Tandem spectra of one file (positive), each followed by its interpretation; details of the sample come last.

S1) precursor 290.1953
1. 57.0339 (2.9)
2. 67.0545 (5.3) = C5H7+
3. 69.0701 (4.0)
4. 71.0494 (75.3) = C4H7O+
5. 79.0542 (2.3)
6. 81.0700 (8.3) = C6H9+
7. 83.0856 (9.7) = C6H11+
8. 93.0698 (14.9) = C7H9+
9. 95.0855 (65.3) = C7H11+
10. 96.0887 (2.3)
11. 97.0647 (5.2) = C6H9O+
12. 107.0854 (20.8) = C8H11+
13. 109.1011 (9.5) = C8H13+
14. 135.1167 (63.6) = C10H15+
15. 136.1201 (2.7)
16. 153.1273 (100.0) = C10H17O+
17. 154.1306 (4.7)
18. 203.0703 (2.1)
19. 204.0737 (5.1)
20. 213.1484 (21.5) = C12H21O3+ (C2H7NO2 lost)
Annotation: Likely formula C14H24O5 ([M+NH4]+, ion C14H28NO5+). RT = 271 s

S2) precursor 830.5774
1. 145.1010 (3.2)
2. 147.1168 (4.5) = C11H15+
3. 159.1167 (2.1)
4. 161.1324 (2.9)
5. 191.1065 (3.2)
6. 197.1323 (3.1)
7. 199.1478 (2.8)
8. 209.1168 (2.5)
9. 213.1635 (5.9) = C16H21+
10. 225.1635 (2.4)
11. 227.1432 (3.3)
12. 231.1741 (3.9)
13. 235.1480 (2.5)
14. 243.1377 (28.6) = C16H19O2+
15. 245.1533 (7.4) = C16H21O2+
16. 253.1583 (3.9)
17. 271.1688 (8.9) = C18H23O2+
18. 285.1841 (3.2)
19. 307.2411 (27.3) = C23H31+
20. 308.2445 (2.8)
21. 317.2256 (4.3) = C24H29+
22. 325.2520 (5.0) = C23H33O+
23. 335.2364 (23.9) = C24H31O+
24. 336.2397 (2.5)
25. 353.2475 (100.0) = C24H33O2+
26. 354.2508 (11.3)
27. 371.2580 (40.9) = C24H35O3+
28. 372.2617 (4.6)
29. 389.2685 (66.0) = C24H37O4+
30. 390.2721 (6.8)
31. 407.2791 (94.9) = C24H39O5+
32. 408.2825 (9.8)
33. 424.3061 (2.1)
Annotation: Tentative composition C48H80NO10+. Another ion of the same compound would help confirm this. RT = 276 s

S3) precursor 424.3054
1. 81.0700 (3.2)
2. 95.0855 (3.6)
3. 121.1011 (2.8)
4. 145.1011 (5.4) = C11H13+
5. 147.1167 (6.5) = C11H15+
6. 157.1013 (3.6)
7. 159.1168 (3.7)
8. 161.1322 (3.2)
9. 185.1324 (2.8)
10. 191.1066 (3.1)
11. 197.1323 (7.0) = C15H17+
12. 199.1480 (5.3) = C15H19+
13. 211.1481 (3.2)
14. 213.1637 (9.6) = C16H21+
15. 225.1637 (4.5) = C17H21+
16. 227.1432 (5.0) = C16H19O+
17. 231.1741 (5.4) = C16H23O+
18. 235.1481 (4.9)
19. 243.1377 (31.3)
20. 245.1534 (9.9)
21. 253.1584 (6.2)
22. 271.1688 (12.9)
23. 285.1844 (4.0)
24. 297.1837 (3.0)
25. 307.2411 (27.2) = C23H31+
26. 317.2259 (6.9)
27. 325.2523 (4.7) = C23H33O+ (CH9NO4 lost)
28. 335.2365 (29.1) = C24H31O+ (H11NO4 lost)
29. 336.2398 (3.2)
30. 353.2476 (100.0) = C24H33O2+ (H9NO3 lost)
31. 354.2509 (10.3)
32. 371.2580 (35.5) = C24H35O3+ (2 H2O + NH3 lost)
33. 372.2614 (3.6)
34. 389.2686 (32.5) = C24H37O4+ (H2O + NH3 lost)
35. 390.2721 (3.6)
36. 407.2792 (9.9) = C24H39O5+ (NH3 lost)
Annotation: [M+NH4]+ of C24H38O5; best candidate, uncertain: 3-alpha-7-beta-12-keto, CC(CCC(=O)O)C1CCC2C3C(O)CC4CC(O)CCC4(C)C3CC(=O)C12C. Likely class: Steroids and steroid derivatives. RT = 276 s.
Candidates for C24H38O5 [M+NH4]+, with the chance of each: 56% 3-alpha-7-beta-12-keto, CC(CCC(=O)O)C1CCC2C3C(O)CC4CC(O)CCC4(C)C3CC(=O)C12C; 44% something else

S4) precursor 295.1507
1. 67.0546 (1.5)
2. 69.0701 (1.1)
3. 71.0494 (22.9) = C4H7O+
4. 79.0543 (1.2)
5. 81.0701 (2.8) = C6H9+
6. 83.0104 (1.0)
7. 83.0857 (3.3) = C6H11+
8. 93.0699 (4.9) = C7H9+
9. 95.0855 (14.1) = C7H11+
10. 107.0855 (7.2) = C8H11+
11. 109.1011 (2.3) = C8H13+
12. 135.1167 (18.8) = C10H15+
13. 136.1201 (1.1)
14. 153.1274 (26.4) = C10H17O+
15. 154.1308 (1.3)
16. 175.1096 (7.0) = C10H16NaO+
17. 213.1485 (2.7) = C12H21O3+ (C2H3NaO2 lost)
18. 235.1304 (48.4) = C12H20NaO3+ (C2H4O2 lost)
19. 236.1333 (3.1)
20. 244.1314 (1.3)
21. 254.1534 (1.1)
22. 263.1586 (1.7)
23. 295.1510 (100.0) = C14H24NaO5+ (precursor)
Annotation: Tentative composition C14H24NaO5+. Another ion of the same compound would help confirm this. RT = 271 s

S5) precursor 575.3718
1. 60.0813 (14.6) = C3H10N+
2. 73.0286 (21.2) = C3H5O2+
3. 79.0544 (9.1) = C6H7+
4. 80.0544 (9.1)
5. 81.0700 (18.2) = C6H9+
6. 85.0285 (61.4) = C4H5O2+
7. 87.0441 (19.4) = C4H7O2+
8. 89.0597 (74.3)
9. 95.0855 (13.6) = C7H11+
10. 102.0673 (8.4)
11. 105.0700 (10.8) = C8H9+
12. 107.0855 (12.5) = C8H11+
13. 109.1013 (10.7) = C8H13+
14. 119.0854 (15.8) = C9H11+
15. 121.1013 (11.8) = C9H13+
16. 126.0220 (38.8) = C2H8NO3S+
17. 130.0497 (9.9) = C5H8NO3+
18. 130.0860 (9.4) = C6H12NO2+
19. 133.0858 (39.7)
20. 133.1008 (8.5)
21. 135.1164 (9.2) = C10H15+
22. 143.1066 (20.4) = C8H15O2+
23. 144.1012 (9.6) = C7H14NO2+
24. 145.1011 (25.2) = C11H13+
25. 147.1166 (10.6) = C11H15+
26. 159.1170 (16.4) = C12H15+
27. 161.1322 (8.3) = C12H17+
28. 177.1121 (12.4)
29. 227.1800 (11.8) = C17H23+
30. 241.1948 (11.9) = C18H25+
31. 250.1101 (10.2)
32. 253.1950 (13.5) = C19H25+
33. 379.2994 (26.6)
34. 504.3144 (100.0) = C29H46NO4S+ (H9NO3 lost)
35. 505.3163 (12.0)
36. 522.3256 (22.6) = C29H48NO5S+ (2 H2O + NH3 lost)
Annotation: [M+NH4]+ of C29H51NO7S; a weak lead is CC(CCCC(C)C1CCC2C3C(O)CC4CC(O)CCC4(C)C3CC(O)C12C)C(=O)NCCS(=O)(=O)O or something close to it. Likely class: Steroids and steroid derivatives. RT = 274 s.
Candidates for C29H51NO7S [M+NH4]+, with the chance of each: 21% CC(CCCC(C)C1CCC2C3C(O)CC4CC(O)CCC4(C)C3CC(O)C12C)C(=O)NCCS(=O)(=O)O; 4% CC(CCCC(C)C1CCC2C3C(O)CC4CC(O)CC(O)C4(C)C3CCC12C)C(=O)NCCS(=O)(=O)O; 75% something else

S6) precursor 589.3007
1. 73.0286 (12.8) = C3H5O2+
2. 73.0651 (5.0) = C4H9O+
3. 80.0547 (4.3)
4. 81.0701 (3.4)
5. 85.0285 (4.0)
6. 87.0441 (14.3) = C4H7O2+
7. 89.0597 (43.8)
8. 90.0632 (3.3)
9. 95.0856 (3.3)
10. 102.0676 (4.7)
11. 103.0390 (8.8) = C4H7O3+
12. 124.0808 (3.9)
13. 133.0859 (25.0)
14. 143.1067 (54.4) = C8H15O2+
15. 144.1106 (8.4)
16. 177.1122 (5.9)
17. 183.0786 (4.6)
18. 183.1385 (3.3)
19. 199.1253 (3.3)
20. 255.1124 (3.3)
21. 299.1382 (12.2) = C17H19N2O3+
22. 301.1546 (6.7) = C17H21N2O3+
23. 333.1834 (21.8)
24. 346.1912 (38.8) = C22H24N3O+
25. 347.1953 (3.6)
26. 348.2069 (42.8) = C22H26N3O+
27. 353.1576 (10.1) = C16H23N3O6+•
28. 392.1959 (13.4) = C23H26N3O3+
29. 405.2035 (7.1) = C21H29N2O6+
30. 406.2126 (25.3) = C24H28N3O3+
31. 421.2354 (15.7)
32. 447.2170 (5.7) = C28H31O5+
33. 464.2178 (100.0) = C26H30N3O5+
34. 465.2250 (55.9)
35. 466.2331 (12.1) = C26H32N3O5+
36. 589.3003 (28.4) = C33H41N4O6+ (precursor)
Annotation: Likely formula C33H40N4O6 ([M+H]+, ion C33H41N4O6+). Likely class: Tetrapyrroles and derivatives. RT = 275 s.
Candidates for C33H40N4O6 [M+H]+, with the chance of each: 10% CC=C1C(=CC2=NC(=Cc3[nH]c(CC4NC(=O)C(CC)=C4C)c(C)c3CCC(=O)O)C(CCC(=O)O)=C2C)NC(=O)C1C (in silico); 90% something else

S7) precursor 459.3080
1. 67.0545 (1.5) = C5H7+
2. 69.0700 (0.5)
3. 73.0286 (1.4) = C3H5O2+
4. 81.0701 (1.4) = C6H9+
5. 85.0285 (1.4) = C4H5O2+
6. 86.0965 (1.1)
7. 87.0441 (1.6) = C4H7O2+
8. 89.0597 (16.4)
9. 93.0698 (0.6)
10. 95.0856 (1.3) = C7H11+
11. 107.0853 (1.1) = C8H11+
12. 109.1011 (2.7) = C8H13+
13. 121.1014 (0.6)
14. 130.0497 (0.5)
15. 133.0858 (7.8)
16. 159.1170 (0.6)
17. 162.1126 (2.7)
18. 165.0908 (1.6) = C10H13O2+
19. 177.1121 (1.5)
20. 199.1327 (3.4) = C11H19O3+
21. 447.3466 (0.5)
22. 459.3080 (100.0) = C26H44NaO5+ (precursor)
Annotation: Likely formula C26H44O5 ([M+Na]+, ion C26H44NaO5+). Another ion of the same compound would help confirm this. RT = 271 s

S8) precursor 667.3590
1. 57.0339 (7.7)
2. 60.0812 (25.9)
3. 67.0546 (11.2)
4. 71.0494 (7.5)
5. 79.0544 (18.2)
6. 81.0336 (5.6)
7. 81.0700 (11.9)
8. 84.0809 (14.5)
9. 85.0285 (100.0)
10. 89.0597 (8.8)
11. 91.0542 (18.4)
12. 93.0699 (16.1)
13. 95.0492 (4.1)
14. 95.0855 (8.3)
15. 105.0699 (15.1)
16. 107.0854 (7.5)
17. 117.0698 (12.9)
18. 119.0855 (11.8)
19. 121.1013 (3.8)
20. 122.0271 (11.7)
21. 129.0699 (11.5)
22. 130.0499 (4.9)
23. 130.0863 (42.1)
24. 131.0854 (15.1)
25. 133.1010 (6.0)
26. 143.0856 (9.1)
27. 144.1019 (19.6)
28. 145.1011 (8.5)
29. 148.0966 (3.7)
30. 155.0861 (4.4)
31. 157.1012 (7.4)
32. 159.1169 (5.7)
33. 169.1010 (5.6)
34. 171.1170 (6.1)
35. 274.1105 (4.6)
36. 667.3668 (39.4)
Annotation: By mass alone: 171.1170 C13H15+, 169.1010 C13H13+, 159.1169 C12H15+, 157.1012 C12H13+, 145.1011 C11H13+, 144.1019 C7H14NO2+, 143.0856 C11H11+, 131.0854 C10H11+, 130.0863 C6H12NO2+, 129.0699 C10H9+, 119.0855 C9H11+, 117.0698 C9H9+, 107.0854 C8H11+, 105.0699 C8H9+, 95.0855 C7H11+, 93.0699 C7H9+, 91.0542 C7H7+, 89.0597 C4H9O2+, 85.0285 C4H5O2+, 84.0809 C5H10N+, 81.0700 C6H9+, 81.0336 C5H5O+, 79.0544 C6H7+, 71.0494 C4H7O+, 67.0546 C5H7+, 60.0812 C3H10N+, 57.0339 C3H5O+. Commonly read as 91.0542 (benzyl or tropylium), 85.0285 (the acylcarnitine marker), though other structures fit. Ranked ion formulas (unconfirmed): C37H51N2O9+ 0.20. RT = 275 s

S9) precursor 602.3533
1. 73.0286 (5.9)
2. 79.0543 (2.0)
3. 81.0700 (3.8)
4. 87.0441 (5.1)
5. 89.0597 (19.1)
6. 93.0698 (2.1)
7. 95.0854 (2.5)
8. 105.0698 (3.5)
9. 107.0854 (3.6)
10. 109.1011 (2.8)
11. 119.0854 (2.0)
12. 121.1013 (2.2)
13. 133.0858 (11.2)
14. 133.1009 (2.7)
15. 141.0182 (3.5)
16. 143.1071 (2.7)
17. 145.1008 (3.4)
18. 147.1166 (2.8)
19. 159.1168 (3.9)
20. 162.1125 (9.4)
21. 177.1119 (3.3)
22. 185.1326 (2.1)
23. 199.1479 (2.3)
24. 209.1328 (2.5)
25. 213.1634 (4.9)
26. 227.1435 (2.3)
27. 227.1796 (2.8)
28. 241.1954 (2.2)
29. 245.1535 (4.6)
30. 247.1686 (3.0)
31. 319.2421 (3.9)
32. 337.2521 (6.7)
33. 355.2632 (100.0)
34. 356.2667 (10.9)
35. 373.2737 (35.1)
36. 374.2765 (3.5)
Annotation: Ion formula C30H52NO11+; adduct and structure open. Some main peaks are unassigned, so the spectrum may be mixed. RT = 271 s

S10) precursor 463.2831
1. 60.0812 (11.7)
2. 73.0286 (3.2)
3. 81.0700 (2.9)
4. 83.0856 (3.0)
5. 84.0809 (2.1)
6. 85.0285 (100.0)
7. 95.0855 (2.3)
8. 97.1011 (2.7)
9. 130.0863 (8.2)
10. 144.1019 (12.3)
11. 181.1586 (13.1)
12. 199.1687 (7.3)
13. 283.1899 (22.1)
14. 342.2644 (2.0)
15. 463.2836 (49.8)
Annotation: By mass alone: 144.1019 C7H14NO2+, 130.0863 C6H12NO2+, 85.0285 C4H5O2+, 60.0812 C3H10N+. Commonly read as 85.0285 (the acylcarnitine marker), though other structures fit. Ranked ion formulas (unconfirmed): C22H43N2O6S+ 0.15. RT = 272 s

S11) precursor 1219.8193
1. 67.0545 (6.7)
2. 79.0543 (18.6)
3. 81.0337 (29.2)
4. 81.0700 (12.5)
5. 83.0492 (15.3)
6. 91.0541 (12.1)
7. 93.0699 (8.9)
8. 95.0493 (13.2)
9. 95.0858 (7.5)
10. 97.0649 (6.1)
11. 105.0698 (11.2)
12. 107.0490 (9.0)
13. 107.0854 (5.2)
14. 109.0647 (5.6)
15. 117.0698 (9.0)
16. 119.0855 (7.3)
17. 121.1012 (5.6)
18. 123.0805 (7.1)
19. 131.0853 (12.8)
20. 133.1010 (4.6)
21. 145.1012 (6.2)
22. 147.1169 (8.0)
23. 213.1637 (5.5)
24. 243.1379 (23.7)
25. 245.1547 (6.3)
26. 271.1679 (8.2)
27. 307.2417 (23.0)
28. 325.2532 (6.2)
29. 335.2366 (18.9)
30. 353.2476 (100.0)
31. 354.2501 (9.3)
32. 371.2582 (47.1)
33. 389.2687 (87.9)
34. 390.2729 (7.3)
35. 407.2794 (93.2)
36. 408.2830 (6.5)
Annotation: By mass alone: 147.1169 C11H15+, 145.1012 C11H13+, 131.0853 C10H11+, 123.0805 C8H11O+, 121.1012 C9H13+, 119.0855 C9H11+, 117.0698 C9H9+, 109.0647 C7H9O+, 107.0854 C8H11+, 107.0490 C7H7O+, 105.0698 C8H9+, 97.0649 C6H9O+, 95.0858 C7H11+, 95.0493 C6H7O+, 93.0699 C7H9+, 91.0541 C7H7+, 83.0492 C5H7O+, 81.0700 C6H9+, 81.0337 C5H5O+, 79.0543 C6H7+, 67.0545 C5H7+. RT = 278 s

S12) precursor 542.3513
1. 55.0548 (6.4) = C4H7+
2. 67.0546 (12.4) = C5H7+
3. 70.0655 (11.6) = C4H8N+
4. 71.0495 (5.2) = C4H7O+
5. 73.0286 (25.7) = C3H5O2+
6. 73.0652 (5.5) = C4H9O+
7. 79.0544 (6.4) = C6H7+
8. 80.0545 (11.3)
9. 81.0699 (17.9) = C6H9+
10. 85.0285 (6.5) = C4H5O2+
11. 86.0964 (6.8) = C5H12N+
12. 87.0440 (28.0) = C4H7O2+
13. 89.0597 (100.0)
14. 91.0541 (6.8) = C7H7+
15. 93.0699 (15.6) = C7H9+
16. 95.0856 (17.4) = C7H11+
17. 103.0391 (6.2) = C4H7O3+
18. 105.0702 (5.5) = C8H9+
19. 107.0854 (6.2) = C8H11+
20. 109.1010 (6.8) = C8H13+
21. 119.0856 (11.7) = C9H11+
22. 121.1009 (10.5) = C9H13+
23. 122.0270 (20.7) = C3H8NO2S+
24. 124.0811 (5.2)
25. 133.0859 (56.6)
26. 133.1013 (9.9)
27. 135.1166 (5.4) = C10H15+
28. 147.1168 (5.7) = C11H15+
29. 161.1324 (6.0) = C12H17+
30. 177.1124 (18.9)
31. 185.1326 (5.6) = C14H17+
32. 187.1481 (5.0) = C14H19+
33. 221.1388 (5.9)
34. 253.1957 (12.5) = C19H25+
35. 349.2875 (11.4) = C26H37+
36. 542.3513 (6.2) = C29H52NO6S+ (precursor)
Annotation: Likely formula C29H51NO6S ([M+H]+, ion C29H52NO6S+). Likely class: Steroids and steroid derivatives. A better scan would help confirm this. RT = 269 s

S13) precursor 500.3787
1. 57.0339 (7.9) = C3H5O+
2. 59.0496 (100.0) = C3H7O+
3. 99.0804 (2.4)
4. 115.0753 (4.7) = C6H11O2+
5. 117.0909 (42.8) = C6H13O2+
6. 175.1328 (16.0) = C9H19O3+
7. 233.1747 (4.8) = C12H25O4+
Annotation: Likely PPG (8), CC(O)COC(C)COC(C)COC(C)COC(C)COC(C)COC(C)COC(C)CO (C24H50O9, [M+NH4]+). Likely class: Organooxygen compounds. RT = 272 s.
Candidates for C24H50O9 [M+NH4]+, with the chance of each: 72% PPG (8), CC(O)COC(C)COC(C)COC(C)COC(C)COC(C)COC(C)COC(C)CO; 6% CC(O)COC(C)COC(C)COC(C)COCC(C)OCC(C)OCC(C)OCC(C)O; 22% something else

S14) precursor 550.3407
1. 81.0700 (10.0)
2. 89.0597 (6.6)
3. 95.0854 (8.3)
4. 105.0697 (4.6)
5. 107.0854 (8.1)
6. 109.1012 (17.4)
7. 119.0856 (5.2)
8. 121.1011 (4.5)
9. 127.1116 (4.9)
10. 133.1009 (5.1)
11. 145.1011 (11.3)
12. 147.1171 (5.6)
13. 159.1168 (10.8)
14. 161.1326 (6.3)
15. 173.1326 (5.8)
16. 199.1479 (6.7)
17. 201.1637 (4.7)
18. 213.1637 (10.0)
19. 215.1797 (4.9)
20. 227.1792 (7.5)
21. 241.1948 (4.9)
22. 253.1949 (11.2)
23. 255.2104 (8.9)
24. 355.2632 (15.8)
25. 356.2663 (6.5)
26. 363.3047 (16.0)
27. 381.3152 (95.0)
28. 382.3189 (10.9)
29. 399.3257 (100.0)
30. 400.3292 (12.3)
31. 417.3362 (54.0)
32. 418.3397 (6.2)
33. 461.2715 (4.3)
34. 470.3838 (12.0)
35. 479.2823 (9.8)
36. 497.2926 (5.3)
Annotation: Likely formula C27H48O8S ([M+NH4]+, ion C27H52NO8S+). RT = 270 s

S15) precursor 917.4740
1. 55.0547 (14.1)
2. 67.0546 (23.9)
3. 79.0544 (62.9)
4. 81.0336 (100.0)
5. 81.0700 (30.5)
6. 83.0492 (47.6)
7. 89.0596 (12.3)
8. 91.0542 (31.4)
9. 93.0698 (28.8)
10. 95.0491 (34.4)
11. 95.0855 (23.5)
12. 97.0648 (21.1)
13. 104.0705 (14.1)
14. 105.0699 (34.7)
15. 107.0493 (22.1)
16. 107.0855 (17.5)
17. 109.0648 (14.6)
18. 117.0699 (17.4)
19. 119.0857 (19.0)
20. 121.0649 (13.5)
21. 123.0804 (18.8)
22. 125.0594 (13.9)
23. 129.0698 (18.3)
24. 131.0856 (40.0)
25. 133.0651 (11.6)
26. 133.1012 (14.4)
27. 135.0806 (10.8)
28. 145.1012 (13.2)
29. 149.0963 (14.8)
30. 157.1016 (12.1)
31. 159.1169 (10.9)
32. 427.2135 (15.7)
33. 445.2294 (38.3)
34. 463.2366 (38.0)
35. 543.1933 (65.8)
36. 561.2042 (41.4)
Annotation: By mass alone: 159.1169 C12H15+, 157.1016 C12H13+, 149.0963 C10H13O+, 145.1012 C11H13+, 135.0806 C9H11O+, 131.0856 C10H11+, 129.0698 C10H9+, 123.0804 C8H11O+, 121.0649 C8H9O+, 119.0857 C9H11+, 117.0699 C9H9+, 109.0648 C7H9O+, 107.0855 C8H11+, 107.0493 C7H7O+, 105.0699 C8H9+, 104.0705 C4H10NO2+, 97.0648 C6H9O+, 95.0855 C7H11+, 95.0491 C6H7O+, 93.0698 C7H9+, 91.0542 C7H7+, 89.0596 C4H9O2+, 83.0492 C5H7O+, 81.0700 C6H9+, 81.0336 C5H5O+, 79.0544 C6H7+, 67.0546 C5H7+, 55.0547 C4H7+. Commonly read as 91.0542 (benzyl or tropylium), though other structures fit. RT = 277 s

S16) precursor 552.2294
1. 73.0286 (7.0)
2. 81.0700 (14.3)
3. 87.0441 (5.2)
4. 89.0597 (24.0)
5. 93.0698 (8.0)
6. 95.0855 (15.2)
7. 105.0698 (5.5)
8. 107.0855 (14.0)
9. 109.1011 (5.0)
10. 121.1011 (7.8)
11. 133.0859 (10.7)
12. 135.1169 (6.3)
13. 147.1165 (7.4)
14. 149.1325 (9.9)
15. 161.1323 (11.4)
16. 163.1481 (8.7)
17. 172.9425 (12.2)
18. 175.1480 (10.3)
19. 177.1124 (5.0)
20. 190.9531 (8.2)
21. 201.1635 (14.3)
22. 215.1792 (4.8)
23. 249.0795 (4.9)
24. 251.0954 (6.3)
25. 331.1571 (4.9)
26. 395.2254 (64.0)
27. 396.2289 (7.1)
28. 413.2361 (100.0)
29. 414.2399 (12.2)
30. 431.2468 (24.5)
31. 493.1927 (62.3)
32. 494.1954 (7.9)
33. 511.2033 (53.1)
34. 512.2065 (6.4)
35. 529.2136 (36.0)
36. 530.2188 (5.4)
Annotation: By mass alone: 163.1481 C12H19+, 161.1323 C12H17+, 149.1325 C11H17+, 147.1165 C11H15+, 135.1169 C10H15+, 121.1011 C9H13+, 107.0855 C8H11+, 105.0698 C8H9+, 95.0855 C7H11+, 93.0698 C7H9+, 89.0597 C4H9O2+, 87.0441 C4H7O2+, 81.0700 C6H9+, 73.0286 C3H5O2+. Commonly read as 89.0597 (polyethylene glycol unit), though other structures fit. RT = 274 s

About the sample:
Sample origin: Homo sapiens
Mass spectrometer: Q Exactive
Study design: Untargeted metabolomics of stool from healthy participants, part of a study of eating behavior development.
Method: C18 RP-UHPLC, Q Exactive, positive mode
Clinical group: healthy
Extract: ethanol-water (9:1)
Material: stool
Project: SEED Group - Eating behavior development in infants
